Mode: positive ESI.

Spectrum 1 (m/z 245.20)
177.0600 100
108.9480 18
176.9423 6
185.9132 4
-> Reads as inorganic or metal-containing ion. A better scan would help confirm this. tR 0.9 min.

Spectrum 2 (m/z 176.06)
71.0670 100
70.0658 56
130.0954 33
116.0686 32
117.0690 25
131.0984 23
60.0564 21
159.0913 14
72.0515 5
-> Reads as inorganic or metal-containing ion. A better scan would help confirm this. tR 1.0 min.

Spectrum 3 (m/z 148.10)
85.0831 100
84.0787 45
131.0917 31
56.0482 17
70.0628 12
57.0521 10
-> Reads as inorganic or metal-containing ion. A better scan would help confirm this. tR 1.0 min.

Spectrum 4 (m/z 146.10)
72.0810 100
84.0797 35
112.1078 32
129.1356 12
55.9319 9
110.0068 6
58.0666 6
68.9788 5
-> Reads as inorganic or metal-containing ion. A better scan would help confirm this. tR 1.0 min.

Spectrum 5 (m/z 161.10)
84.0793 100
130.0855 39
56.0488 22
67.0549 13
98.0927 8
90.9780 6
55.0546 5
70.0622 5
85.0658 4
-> Reads as inorganic or metal-containing ion. A better scan would help confirm this. tR 1.0 min.

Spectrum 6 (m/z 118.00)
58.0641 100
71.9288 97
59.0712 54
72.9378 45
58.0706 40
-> Reads as inorganic or metal-containing ion. A better scan would help confirm this. tR 1.0 min.

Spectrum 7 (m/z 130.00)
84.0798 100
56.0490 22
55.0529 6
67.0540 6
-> Reads as inorganic or metal-containing ion. A better scan would help confirm this. tR 1.0 min.

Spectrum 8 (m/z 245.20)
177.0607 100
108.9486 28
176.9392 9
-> Reads as inorganic or metal-containing ion. A better scan would help confirm this. tR 1.0 min.

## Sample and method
Species: Mus musculus
Mass spectrometer: ABI Sciex 5600 TripleTOF
Study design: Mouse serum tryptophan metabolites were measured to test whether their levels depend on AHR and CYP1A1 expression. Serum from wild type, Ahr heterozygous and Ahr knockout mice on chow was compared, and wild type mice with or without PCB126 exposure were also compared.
Run details: genotype: wild type; material: serum; treatment: untreated control; chromatography: Reversed phase; ACQUITY UPLC BEH C18 (100 x 2.1mm,1.7um)
Title: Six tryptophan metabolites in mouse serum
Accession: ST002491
